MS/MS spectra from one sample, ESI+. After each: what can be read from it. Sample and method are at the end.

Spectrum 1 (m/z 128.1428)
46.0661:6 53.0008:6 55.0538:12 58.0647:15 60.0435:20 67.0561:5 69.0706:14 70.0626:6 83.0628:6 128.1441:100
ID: The ion is C8H18N+. This scan alone may not settle the call. Retention 13.0 min.

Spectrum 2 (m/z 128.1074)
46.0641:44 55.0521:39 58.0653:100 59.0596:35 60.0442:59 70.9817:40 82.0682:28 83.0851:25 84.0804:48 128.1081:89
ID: The ion is C7H14NO+. This scan alone may not settle the call. Retention 14.0 min.

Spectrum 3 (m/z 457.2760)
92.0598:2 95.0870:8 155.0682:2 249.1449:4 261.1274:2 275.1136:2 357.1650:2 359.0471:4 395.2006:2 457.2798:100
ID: Ion formula probably C22H42NaO8+. Retention 11.9 min.

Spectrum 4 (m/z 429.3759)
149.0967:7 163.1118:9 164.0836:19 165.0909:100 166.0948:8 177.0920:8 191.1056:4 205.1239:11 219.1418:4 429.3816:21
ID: Low-mass fragments fit 163.1118 C11H15O+, 149.0967 C10H13O+. Retention 12.3 min.

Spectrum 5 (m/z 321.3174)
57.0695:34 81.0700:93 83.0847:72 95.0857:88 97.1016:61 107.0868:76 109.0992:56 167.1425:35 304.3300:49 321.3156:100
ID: Low-mass fragments fit 97.1016 C7H13+, 95.0857 C7H11+, 83.0847 C6H11+, 81.0700 C6H9+, 57.0695 C4H9+. Retention 11.5 min.

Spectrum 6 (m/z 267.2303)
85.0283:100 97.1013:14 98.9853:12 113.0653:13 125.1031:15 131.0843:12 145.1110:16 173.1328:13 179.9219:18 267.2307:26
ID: The ion is C17H31O2+. This scan alone may not settle the call. Retention 12.4 min.

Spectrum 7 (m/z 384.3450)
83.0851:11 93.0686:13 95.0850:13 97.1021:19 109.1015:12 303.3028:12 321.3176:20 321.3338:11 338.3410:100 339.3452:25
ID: Ion formula probably C23H46NO3+. Retention 11.6 min.
Peaks:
338.3410: C22H44NO+ (CH2O2 lost)
109.1015: C8H13+
97.1021: C7H13+
95.0850: C7H11+
83.0851: C6H11+

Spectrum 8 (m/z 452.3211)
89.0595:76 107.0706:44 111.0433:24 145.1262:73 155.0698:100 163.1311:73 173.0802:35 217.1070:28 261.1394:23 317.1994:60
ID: Tentatively Bis[2-(2-butoxyethoxy)ethyl] hexandioate, CCCCOCCOCCOC(=O)CCCCC(=O)OCCOCCOCCCC (C22H42O8, [M+NH4]+). Retention 12.2 min.

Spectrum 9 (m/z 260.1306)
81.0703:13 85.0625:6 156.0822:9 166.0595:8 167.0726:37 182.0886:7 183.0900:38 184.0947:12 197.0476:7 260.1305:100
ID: Low-mass fragments fit 81.0703 C6H9+. Retention 12.8 min.

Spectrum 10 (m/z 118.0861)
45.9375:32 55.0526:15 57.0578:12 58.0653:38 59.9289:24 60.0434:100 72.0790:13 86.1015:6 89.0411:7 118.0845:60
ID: Mass differences fit C2H4O2 to 58.0653. Low-mass fragments fit 60.0434 C2H6NO+, 58.0653 C3H8N+. Retention 12.1 min.

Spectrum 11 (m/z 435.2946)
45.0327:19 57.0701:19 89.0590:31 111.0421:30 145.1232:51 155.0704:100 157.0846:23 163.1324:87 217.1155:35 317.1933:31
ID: [M+H]+ of C22H42O8; probably Bis[2-(2-butoxyethoxy)ethyl] hexandioate, CCCCOCCOCCOC(=O)CCCCC(=O)OCCOCCOCCCC or a near isomer. Retention 12.2 min.
Peaks:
163.1324: C8H19O3+
155.0704: C8H11O3+
145.1232: C8H17O2+
89.0590: C4H9O2+
57.0701: C4H9+
45.0327: C2H5O+
Candidates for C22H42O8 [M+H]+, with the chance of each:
0.43 Bis[2-(2-butoxyethoxy)ethyl] hexandioate, CCCCOCCOCCOC(=O)CCCCC(=O)OCCOCCOCCCC
0.57 other

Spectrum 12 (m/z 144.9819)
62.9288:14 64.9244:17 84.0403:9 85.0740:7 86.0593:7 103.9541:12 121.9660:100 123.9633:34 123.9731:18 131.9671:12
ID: Likely inorganic or metal-containing ion. Retention 12.4 min.

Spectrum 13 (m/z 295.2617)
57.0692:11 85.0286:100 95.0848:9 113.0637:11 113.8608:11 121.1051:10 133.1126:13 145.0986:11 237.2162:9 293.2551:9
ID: Ion formula probably C19H35O2+. Retention 12.4 min.
Peaks:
95.0848: C7H11+
85.0286: C4H5O2+
57.0692: C4H9+
Candidates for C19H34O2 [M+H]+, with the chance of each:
0.15 6-methyl-2-tridecyl-2,3-dihydropyran-4-one, CCCCCCCCCCCCCC1CC(=O)C=C(C)O1
0.04 Sterculic acid, CCCCCCCCC1=C(CCCCCCCC(=O)O)C1
0.81 other

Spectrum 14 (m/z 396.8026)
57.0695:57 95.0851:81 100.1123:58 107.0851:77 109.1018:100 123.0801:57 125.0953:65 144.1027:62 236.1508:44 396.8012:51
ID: Low-mass fragments fit 144.1027 C7H14NO2+, 109.1018 C8H13+, 107.0851 C8H11+, 100.1123 C6H14N+, 95.0851 C7H11+, 57.0695 C4H9+. Retention 11.5 min.

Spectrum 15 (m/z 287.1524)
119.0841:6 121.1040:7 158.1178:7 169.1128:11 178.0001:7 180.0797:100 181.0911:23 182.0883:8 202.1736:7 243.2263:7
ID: Ion formula probably C20H19N2+. This scan alone may not settle the call. Retention 12.3 min.

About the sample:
Species: Dictyotales
Instrument: UHPLC-ESI-MS qTof
Preparation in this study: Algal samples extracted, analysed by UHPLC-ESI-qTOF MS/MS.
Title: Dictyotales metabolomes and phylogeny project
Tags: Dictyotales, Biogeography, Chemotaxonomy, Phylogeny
